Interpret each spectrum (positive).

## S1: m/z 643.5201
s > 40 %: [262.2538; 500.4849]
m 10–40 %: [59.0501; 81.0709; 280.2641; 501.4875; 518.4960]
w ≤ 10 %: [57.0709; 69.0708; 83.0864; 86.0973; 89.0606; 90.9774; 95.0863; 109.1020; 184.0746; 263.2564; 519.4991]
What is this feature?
Tentatively CCCCCCCCCC=CCCC=CC(O)C(COP(=O)(O)CCN)NC(=O)CCCCCCCCCCCCCCC or a related isomer (C36H71N2O5P, [M+H]+). Likely class: Sphingolipids. tR 4040 s.
Chance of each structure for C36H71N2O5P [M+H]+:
- CCCCCCCCCC=CCCC=CC(O)C(COP(=O)(O)CCN)NC(=O)CCCCCCCCCCCCCCC, p=28%
- not listed, p=72%
Peaks:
- 57.0709 C4H9+
- 59.0501 C3H7O+
- 69.0708 C5H9+
- 81.0709 C6H9+
- 83.0864 C6H11+
- 86.0973 C5H12N+
- 95.0863 C7H11+
- 109.1020 C8H13+
- 184.0746 C5H15NO4P+
- 262.2538 C18H32N+
- 280.2641 C18H34NO+
- 500.4849 C34H62NO+
- 518.4960 C34H64NO2+

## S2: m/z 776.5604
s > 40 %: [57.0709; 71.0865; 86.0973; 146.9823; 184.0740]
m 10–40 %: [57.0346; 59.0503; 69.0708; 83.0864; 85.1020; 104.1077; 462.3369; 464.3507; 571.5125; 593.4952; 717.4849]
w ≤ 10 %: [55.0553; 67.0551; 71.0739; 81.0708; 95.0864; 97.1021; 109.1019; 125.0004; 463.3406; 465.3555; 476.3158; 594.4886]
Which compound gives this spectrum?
By mass alone: 109.1019 C8H13+, 104.1077 C5H14NO+, 97.1021 C7H13+, 95.0864 C7H11+, 86.0973 C5H12N+, 85.1020 C6H13+, 83.0864 C6H11+. Commonly read as 104.1077 (choline), though other structures fit. tR 4040 s.

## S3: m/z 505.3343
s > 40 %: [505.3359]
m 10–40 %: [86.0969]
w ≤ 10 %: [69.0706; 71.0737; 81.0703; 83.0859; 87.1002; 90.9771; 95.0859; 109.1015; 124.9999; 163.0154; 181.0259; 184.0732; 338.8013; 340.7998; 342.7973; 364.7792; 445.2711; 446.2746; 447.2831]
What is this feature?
By mass alone: 95.0859 C7H11+, 86.0969 C5H12N+. tR 4043 s.

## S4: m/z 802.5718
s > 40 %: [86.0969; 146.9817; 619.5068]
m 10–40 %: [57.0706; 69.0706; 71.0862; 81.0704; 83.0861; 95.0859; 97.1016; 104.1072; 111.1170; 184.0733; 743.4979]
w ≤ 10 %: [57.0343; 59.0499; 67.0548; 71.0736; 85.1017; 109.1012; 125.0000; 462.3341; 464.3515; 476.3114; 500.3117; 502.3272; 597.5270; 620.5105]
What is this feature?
Ion formula probably C45H82NNaO7P+. tR 4043 s.
Peaks:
- 57.0343 C3H5O+
- 57.0706 C4H9+
- 59.0499 C3H7O+
- 67.0548 C5H7+
- 69.0706 C5H9+
- 71.0862 C5H11+
- 81.0704 C6H9+
- 83.0861 C6H11+
- 85.1017 C6H13+
- 86.0969 C5H12N+
- 95.0859 C7H11+
- 97.1016 C7H13+
- 104.1072 C5H14NO+
- 109.1012 C8H13+
- 111.1170 C8H15+
- 146.9817 C2H5NaO4P+
- 462.3341 C22H50NNaO5P+
- 476.3114 C22H48NNaO6P+
- 500.3117 C24H48NNaO6P+
- 502.3272 C24H50NNaO6P+
- 597.5270 C40H69O3+

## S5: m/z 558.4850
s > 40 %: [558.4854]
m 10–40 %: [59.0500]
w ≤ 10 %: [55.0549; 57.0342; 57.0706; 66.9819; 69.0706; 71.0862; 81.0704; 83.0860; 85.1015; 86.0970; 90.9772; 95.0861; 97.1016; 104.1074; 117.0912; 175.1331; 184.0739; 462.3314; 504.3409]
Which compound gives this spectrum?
By mass alone: 117.0912 C6H13O2+, 104.1074 C5H14NO+, 95.0861 C7H11+, 86.0970 C5H12N+, 85.1015 C6H13+, 83.0860 C6H11+, 81.0704 C6H9+, 71.0862 C5H11+, 69.0706 C5H9+, 57.0706 C4H9+, 57.0342 C3H5O+. tR 4043 s.

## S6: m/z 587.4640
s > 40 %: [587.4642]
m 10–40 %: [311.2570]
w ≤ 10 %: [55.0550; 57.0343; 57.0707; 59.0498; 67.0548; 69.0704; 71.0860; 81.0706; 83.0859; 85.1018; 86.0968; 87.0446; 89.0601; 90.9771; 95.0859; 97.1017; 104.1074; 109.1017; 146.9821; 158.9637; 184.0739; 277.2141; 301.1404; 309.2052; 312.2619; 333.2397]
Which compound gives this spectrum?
By mass alone: 109.1017 C8H13+, 104.1074 C5H14NO+, 97.1017 C7H13+, 95.0859 C7H11+, 89.0601 C4H9O2+, 87.0446 C4H7O2+, 86.0968 C5H12N+, 85.1018 C6H13+, 83.0859 C6H11+, 81.0706 C6H9+, 71.0860 C5H11+, 69.0704 C5H9+, 67.0548 C5H7+, 59.0498 C3H7O+, 55.0550 C4H7+. Commonly read as 104.1074 (choline), 89.0601 (polyethylene glycol unit), though other structures fit. tR 4044 s.

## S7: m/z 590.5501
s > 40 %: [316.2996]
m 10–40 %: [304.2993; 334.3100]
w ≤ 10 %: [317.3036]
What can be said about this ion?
Composition C38H72NO3+; not identified further. tR 4044 s.

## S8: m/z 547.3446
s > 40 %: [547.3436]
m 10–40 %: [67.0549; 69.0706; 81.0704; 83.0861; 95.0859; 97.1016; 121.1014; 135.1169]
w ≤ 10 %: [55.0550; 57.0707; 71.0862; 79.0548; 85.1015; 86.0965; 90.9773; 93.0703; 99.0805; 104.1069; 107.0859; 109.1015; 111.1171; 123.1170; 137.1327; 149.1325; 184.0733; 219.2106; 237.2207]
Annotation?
By mass alone: 149.1325 C11H17+, 137.1327 C10H17+, 135.1169 C10H15+, 123.1170 C9H15+, 121.1014 C9H13+, 111.1171 C8H15+, 109.1015 C8H13+, 107.0859 C8H11+, 104.1069 C5H14NO+, 99.0805 C6H11O+, 97.1016 C7H13+, 95.0859 C7H11+, 93.0703 C7H9+, 86.0965 C5H12N+, 85.1015 C6H13+, 83.0861 C6H11+, 81.0704 C6H9+, 79.0548 C6H7+, 71.0862 C5H11+, 69.0706 C5H9+, 67.0549 C5H7+. tR 4045 s.

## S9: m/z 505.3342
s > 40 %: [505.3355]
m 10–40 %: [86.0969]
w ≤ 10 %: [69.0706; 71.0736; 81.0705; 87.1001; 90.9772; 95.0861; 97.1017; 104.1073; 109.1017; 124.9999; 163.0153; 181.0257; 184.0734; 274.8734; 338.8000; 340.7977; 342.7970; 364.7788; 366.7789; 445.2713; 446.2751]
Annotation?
By mass alone: 95.0861 C7H11+, 86.0969 C5H12N+, 81.0705 C6H9+, 69.0706 C5H9+. tR 4049 s.

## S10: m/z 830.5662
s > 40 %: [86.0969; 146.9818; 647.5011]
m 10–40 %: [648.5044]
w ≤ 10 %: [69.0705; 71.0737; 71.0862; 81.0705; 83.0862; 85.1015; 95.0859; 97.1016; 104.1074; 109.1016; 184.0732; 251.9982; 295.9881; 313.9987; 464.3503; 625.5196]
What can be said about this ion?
Ion C46H82NNaO8P+, likely [M+Na]+ of C46H82NO8P; structure open. Likely class: Glycerophospholipids. tR 4049 s.
Peaks:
- 71.0862 C5H11+
- 85.1015 C6H13+
- 86.0969 C5H12N+
- 95.0859 C7H11+
- 104.1074 C5H14NO+
- 146.9818 C2H5NaO4P+

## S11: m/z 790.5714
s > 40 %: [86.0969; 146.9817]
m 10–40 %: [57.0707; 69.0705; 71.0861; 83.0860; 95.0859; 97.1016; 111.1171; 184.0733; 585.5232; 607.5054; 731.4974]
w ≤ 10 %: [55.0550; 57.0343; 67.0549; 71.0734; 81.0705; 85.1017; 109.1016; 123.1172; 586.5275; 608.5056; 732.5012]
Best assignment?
Tentatively the lipid PC O-36:4 (C44H82NO7P, [M+Na]+). tR 4049 s.
Peaks:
- 55.0550 C4H7+
- 57.0343 C3H5O+
- 57.0707 C4H9+
- 67.0549 C5H7+
- 69.0705 C5H9+
- 71.0861 C5H11+
- 81.0705 C6H9+
- 83.0860 C6H11+
- 85.1017 C6H13+
- 86.0969 C5H12N+
- 95.0859 C7H11+
- 97.1016 C7H13+
- 109.1016 C8H13+
- 111.1171 C8H15+
- 146.9817 C2H5NaO4P+
- 585.5232 C37H70NaO3+

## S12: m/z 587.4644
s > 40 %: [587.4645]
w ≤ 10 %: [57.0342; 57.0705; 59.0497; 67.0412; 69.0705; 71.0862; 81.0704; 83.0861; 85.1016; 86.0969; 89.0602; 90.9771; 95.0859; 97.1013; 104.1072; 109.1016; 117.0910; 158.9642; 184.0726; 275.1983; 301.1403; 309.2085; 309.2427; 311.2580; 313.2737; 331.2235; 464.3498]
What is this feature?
By mass alone: 117.0910 C6H13O2+, 109.1016 C8H13+, 104.1072 C5H14NO+, 97.1013 C7H13+, 95.0859 C7H11+, 89.0602 C4H9O2+, 86.0969 C5H12N+, 85.1016 C6H13+, 83.0861 C6H11+, 81.0704 C6H9+, 71.0862 C5H11+, 69.0705 C5H9+, 59.0497 C3H7O+, 57.0705 C4H9+, 57.0342 C3H5O+. Commonly read as 104.1072 (choline), 89.0602 (polyethylene glycol unit), though other structures fit. tR 4049 s.

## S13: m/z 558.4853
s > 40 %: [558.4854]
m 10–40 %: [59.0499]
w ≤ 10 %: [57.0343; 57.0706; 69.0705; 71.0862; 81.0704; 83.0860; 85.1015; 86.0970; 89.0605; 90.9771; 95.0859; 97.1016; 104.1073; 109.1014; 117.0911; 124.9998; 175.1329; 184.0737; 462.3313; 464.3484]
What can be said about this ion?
By mass alone: 117.0911 C6H13O2+, 104.1073 C5H14NO+, 86.0970 C5H12N+, 85.1015 C6H13+, 83.0860 C6H11+, 71.0862 C5H11+, 59.0499 C3H7O+, 57.0706 C4H9+. Commonly read as 104.1073 (choline), though other structures fit. tR 4050 s.

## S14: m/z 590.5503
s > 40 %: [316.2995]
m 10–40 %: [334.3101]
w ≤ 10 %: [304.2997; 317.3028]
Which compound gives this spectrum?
Composition C38H72NO3+; not identified further. tR 4050 s.

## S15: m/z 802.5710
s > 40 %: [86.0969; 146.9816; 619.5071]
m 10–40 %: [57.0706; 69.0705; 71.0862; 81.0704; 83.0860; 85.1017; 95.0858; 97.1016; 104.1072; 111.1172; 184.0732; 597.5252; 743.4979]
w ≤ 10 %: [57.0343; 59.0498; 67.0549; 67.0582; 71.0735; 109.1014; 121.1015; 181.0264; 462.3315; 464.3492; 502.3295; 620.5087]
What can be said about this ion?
Ion formula probably C45H82NNaO7P+. tR 4051 s.
Peaks:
- 57.0343 C3H5O+
- 57.0706 C4H9+
- 59.0498 C3H7O+
- 67.0549 C5H7+
- 69.0705 C5H9+
- 71.0862 C5H11+
- 81.0704 C6H9+
- 83.0860 C6H11+
- 85.1017 C6H13+
- 86.0969 C5H12N+
- 95.0858 C7H11+
- 97.1016 C7H13+
- 104.1072 C5H14NO+
- 109.1014 C8H13+
- 111.1172 C8H15+
- 121.1015 C9H13+
- 146.9816 C2H5NaO4P+

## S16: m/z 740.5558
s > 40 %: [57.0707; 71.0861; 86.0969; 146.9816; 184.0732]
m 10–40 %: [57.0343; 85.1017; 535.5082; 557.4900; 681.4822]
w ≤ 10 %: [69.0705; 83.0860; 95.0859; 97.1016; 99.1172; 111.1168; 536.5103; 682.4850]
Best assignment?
Probably PC O-32:1, C40H80NO7P, as [M+Na]+. tR 4053 s.
Peaks:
- 57.0343 C3H5O+
- 57.0707 C4H9+
- 69.0705 C5H9+
- 71.0861 C5H11+
- 83.0860 C6H11+
- 85.1017 C6H13+
- 86.0969 C5H12N+
- 97.1016 C7H13+
- 99.1172 C7H15+
- 146.9816 C2H5NaO4P+
- 535.5082 C33H68NaO3+

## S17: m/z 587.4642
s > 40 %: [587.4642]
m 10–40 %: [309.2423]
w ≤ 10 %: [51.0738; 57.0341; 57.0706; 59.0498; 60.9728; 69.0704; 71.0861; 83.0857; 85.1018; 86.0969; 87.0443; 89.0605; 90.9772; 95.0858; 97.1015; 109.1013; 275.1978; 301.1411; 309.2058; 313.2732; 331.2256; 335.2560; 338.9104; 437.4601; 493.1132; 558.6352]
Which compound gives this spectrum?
By mass alone: 109.1013 C8H13+, 97.1015 C7H13+, 95.0858 C7H11+, 89.0605 C4H9O2+, 87.0443 C4H7O2+, 86.0969 C5H12N+, 85.1018 C6H13+, 83.0857 C6H11+, 71.0861 C5H11+, 69.0704 C5H9+, 59.0498 C3H7O+, 57.0706 C4H9+, 57.0341 C3H5O+. tR 4055 s.

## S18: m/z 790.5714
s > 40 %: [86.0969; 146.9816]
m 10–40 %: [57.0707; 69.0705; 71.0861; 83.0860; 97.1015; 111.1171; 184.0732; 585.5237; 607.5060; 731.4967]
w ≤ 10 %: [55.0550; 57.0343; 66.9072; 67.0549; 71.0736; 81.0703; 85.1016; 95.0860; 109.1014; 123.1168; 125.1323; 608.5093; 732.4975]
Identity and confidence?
Tentatively the lipid PC O-36:4 (C44H82NO7P, [M+Na]+). tR 4055 s.
Peaks:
- 55.0550 C4H7+
- 57.0343 C3H5O+
- 57.0707 C4H9+
- 67.0549 C5H7+
- 69.0705 C5H9+
- 71.0861 C5H11+
- 81.0703 C6H9+
- 83.0860 C6H11+
- 85.1016 C6H13+
- 86.0969 C5H12N+
- 95.0860 C7H11+
- 97.1015 C7H13+
- 109.1014 C8H13+
- 111.1171 C8H15+
- 146.9816 C2H5NaO4P+
- 585.5237 C37H70NaO3+

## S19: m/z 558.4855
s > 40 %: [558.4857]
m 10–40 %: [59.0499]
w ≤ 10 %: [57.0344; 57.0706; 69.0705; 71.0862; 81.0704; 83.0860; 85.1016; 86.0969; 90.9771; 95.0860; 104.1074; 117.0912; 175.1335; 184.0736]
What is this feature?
By mass alone: 117.0912 C6H13O2+, 104.1074 C5H14NO+, 86.0969 C5H12N+, 85.1016 C6H13+, 71.0862 C5H11+, 57.0706 C4H9+. tR 4055 s.

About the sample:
Organism: Bathymodiolus childressi
Acquired on: Q Exactive
Preparation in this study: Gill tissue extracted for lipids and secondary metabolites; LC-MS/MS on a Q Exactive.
This injection: material: gill tissue
Project: Bathymodiolus comp
